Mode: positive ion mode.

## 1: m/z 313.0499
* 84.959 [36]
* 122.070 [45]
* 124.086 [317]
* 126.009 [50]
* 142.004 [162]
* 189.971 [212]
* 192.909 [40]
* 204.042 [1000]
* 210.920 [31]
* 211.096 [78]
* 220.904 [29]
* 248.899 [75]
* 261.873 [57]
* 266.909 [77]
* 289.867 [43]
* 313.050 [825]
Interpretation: Ion formula probably C12H14ClN4O2S+. RT 334 s.

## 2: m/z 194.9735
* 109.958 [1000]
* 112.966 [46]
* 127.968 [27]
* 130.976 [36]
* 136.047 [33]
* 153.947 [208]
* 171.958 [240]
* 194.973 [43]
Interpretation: Reads as inorganic or metal-containing ion. RT 391 s.

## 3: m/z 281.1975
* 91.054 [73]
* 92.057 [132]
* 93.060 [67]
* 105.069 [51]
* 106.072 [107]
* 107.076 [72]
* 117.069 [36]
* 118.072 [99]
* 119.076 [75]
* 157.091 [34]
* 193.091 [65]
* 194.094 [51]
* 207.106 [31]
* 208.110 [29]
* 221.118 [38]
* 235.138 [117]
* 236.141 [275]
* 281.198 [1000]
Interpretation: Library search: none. No formula scored well. Neutral losses: C2H7N to 236.141. RT 375 s.

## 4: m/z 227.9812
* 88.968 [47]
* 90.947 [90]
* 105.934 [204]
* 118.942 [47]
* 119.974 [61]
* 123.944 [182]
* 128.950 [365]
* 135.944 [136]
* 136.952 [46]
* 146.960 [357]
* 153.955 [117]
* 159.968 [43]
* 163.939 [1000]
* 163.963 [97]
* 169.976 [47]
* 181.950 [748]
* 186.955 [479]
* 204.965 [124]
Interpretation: Reads as inorganic or metal-containing ion. RT 316 s.

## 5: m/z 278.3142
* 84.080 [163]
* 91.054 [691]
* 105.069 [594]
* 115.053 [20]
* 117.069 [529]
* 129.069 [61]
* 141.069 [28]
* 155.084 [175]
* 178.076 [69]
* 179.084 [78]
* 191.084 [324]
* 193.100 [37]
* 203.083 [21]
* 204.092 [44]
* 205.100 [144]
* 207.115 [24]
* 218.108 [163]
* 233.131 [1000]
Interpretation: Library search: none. No formula scored well. RT 378 s.

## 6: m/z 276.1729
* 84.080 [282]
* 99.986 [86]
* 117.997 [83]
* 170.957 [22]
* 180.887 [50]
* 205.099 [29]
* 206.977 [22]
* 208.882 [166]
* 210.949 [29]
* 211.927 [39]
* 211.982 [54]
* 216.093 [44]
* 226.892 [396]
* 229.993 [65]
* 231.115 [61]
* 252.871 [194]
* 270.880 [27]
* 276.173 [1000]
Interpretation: Ion formula probably C20H22N+. This spectrum alone may not be enough to confirm it. RT 343 s.

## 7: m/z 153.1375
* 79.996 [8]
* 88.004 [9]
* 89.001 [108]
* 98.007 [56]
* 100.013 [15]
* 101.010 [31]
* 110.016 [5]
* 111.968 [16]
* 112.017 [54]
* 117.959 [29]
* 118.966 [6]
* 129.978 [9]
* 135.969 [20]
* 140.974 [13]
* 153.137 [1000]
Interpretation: Ion formula probably C9H17N2+. This ion alone may not settle the call. RT 343 s.

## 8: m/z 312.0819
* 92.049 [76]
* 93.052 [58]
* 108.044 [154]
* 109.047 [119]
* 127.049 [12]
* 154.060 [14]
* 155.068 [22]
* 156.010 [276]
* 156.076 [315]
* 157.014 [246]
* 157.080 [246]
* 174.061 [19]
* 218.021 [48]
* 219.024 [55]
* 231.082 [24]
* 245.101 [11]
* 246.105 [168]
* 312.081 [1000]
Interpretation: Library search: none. No formula scored well. RT 362 s.

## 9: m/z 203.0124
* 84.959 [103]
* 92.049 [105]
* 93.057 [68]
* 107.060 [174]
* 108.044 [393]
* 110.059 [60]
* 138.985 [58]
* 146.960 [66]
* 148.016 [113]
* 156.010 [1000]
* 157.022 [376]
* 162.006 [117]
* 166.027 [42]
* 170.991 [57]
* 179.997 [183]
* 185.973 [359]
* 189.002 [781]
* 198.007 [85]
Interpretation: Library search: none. No formula scored well. RT 285 s.

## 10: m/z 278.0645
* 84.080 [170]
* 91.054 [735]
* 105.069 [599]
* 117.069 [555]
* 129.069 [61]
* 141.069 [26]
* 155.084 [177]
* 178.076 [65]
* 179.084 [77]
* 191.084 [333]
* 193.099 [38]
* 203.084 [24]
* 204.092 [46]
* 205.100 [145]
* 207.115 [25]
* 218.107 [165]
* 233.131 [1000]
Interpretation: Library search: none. No formula scored well. RT 376 s.

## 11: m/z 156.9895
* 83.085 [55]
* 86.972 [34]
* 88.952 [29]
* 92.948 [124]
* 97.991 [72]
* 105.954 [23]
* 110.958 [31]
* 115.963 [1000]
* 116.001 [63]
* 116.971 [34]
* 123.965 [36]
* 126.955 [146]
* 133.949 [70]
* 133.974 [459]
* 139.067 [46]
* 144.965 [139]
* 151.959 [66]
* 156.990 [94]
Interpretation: Reads as inorganic or metal-containing ion. RT 366 s.

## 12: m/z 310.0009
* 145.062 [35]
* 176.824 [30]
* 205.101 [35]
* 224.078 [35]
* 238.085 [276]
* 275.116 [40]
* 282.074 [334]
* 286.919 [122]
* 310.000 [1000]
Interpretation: Ion formula probably C10H10ClN3NaO3S+. This ion alone may not settle the call. RT 284 s.

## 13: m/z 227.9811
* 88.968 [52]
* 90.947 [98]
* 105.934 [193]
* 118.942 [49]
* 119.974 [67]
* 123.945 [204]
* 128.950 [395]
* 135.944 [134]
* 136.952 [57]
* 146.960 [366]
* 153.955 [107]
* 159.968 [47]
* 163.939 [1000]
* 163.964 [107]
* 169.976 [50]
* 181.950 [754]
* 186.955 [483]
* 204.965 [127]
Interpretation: Reads as inorganic or metal-containing ion. RT 368 s.

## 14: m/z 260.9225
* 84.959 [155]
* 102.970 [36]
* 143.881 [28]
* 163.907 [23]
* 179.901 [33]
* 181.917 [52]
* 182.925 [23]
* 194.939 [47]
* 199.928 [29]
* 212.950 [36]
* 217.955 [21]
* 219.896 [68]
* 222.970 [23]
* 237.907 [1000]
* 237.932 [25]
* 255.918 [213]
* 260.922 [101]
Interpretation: Reads as inorganic or metal-containing ion. RT 289 s.

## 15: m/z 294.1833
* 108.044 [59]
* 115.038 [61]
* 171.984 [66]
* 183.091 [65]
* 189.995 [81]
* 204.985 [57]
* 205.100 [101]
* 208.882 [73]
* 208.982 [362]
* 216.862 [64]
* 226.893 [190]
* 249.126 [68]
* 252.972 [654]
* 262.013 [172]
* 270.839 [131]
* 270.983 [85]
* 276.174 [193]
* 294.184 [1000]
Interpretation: Composition C20H24NO+; not identified further. This ion alone may not settle the call. Much of the strong signal is not assigned to this ion. RT 371 s.

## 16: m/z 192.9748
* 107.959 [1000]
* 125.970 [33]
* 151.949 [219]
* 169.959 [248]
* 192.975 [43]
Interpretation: Reads as inorganic or metal-containing ion. RT 384 s.

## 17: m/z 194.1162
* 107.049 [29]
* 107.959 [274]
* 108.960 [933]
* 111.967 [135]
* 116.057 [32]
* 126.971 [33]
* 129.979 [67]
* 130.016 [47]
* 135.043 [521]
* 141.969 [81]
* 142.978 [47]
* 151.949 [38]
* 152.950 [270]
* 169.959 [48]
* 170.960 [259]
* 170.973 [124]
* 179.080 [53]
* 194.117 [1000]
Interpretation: Composition C11H16NO2+; not identified further. Much of the strong signal is not assigned to this ion. RT 373 s.

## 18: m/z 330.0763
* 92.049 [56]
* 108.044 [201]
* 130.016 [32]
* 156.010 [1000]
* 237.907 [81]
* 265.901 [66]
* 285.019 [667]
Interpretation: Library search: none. No formula scored well. Neutral losses: C2H7N to 285.019. RT 288 s.

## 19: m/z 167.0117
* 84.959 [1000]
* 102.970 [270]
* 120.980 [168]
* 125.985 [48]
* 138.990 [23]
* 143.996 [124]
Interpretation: Reads as inorganic or metal-containing ion. RT 370 s.

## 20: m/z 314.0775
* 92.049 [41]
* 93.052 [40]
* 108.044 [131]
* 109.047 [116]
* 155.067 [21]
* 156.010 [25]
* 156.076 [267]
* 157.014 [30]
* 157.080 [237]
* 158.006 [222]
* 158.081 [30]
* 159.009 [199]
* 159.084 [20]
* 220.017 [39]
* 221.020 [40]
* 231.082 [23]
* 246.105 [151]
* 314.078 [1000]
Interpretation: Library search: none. No formula scored well. RT 363 s.

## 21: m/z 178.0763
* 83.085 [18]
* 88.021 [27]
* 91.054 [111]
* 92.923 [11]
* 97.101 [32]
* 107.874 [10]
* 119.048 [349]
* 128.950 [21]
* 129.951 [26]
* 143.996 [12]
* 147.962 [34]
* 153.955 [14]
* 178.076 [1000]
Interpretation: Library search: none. No formula scored well. RT 379 s.

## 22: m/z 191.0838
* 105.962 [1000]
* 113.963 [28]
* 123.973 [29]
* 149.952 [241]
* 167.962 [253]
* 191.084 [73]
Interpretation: Composition C15H11+; not identified further. Possibly formed in the source. Much of the strong signal is not assigned to this ion. RT 388 s.

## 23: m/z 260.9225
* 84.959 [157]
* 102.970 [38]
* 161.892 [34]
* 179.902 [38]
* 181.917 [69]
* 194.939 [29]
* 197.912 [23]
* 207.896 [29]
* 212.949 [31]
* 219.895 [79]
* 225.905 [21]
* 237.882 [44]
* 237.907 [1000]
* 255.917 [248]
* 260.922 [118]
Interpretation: Reads as inorganic or metal-containing ion. RT 371 s.

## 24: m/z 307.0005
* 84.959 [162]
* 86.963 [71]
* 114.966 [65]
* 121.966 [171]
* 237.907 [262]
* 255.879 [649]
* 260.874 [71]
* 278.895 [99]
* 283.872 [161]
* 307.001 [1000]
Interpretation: Composition C10H9ClN4NaO2S+; not identified further. This ion alone may not settle the call. RT 294 s.

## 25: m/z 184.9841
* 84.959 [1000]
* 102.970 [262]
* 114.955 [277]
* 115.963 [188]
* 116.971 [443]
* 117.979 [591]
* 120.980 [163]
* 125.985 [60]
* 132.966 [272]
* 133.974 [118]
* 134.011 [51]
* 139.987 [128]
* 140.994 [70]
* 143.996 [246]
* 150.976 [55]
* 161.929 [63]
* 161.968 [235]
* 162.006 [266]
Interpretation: Reads as inorganic or metal-containing ion. RT 398 s.

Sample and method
Instrument: Q Exactive
This injection: run type: blank
Project: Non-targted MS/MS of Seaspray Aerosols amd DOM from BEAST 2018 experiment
Keywords: DOM, Seaspray, Aerosol
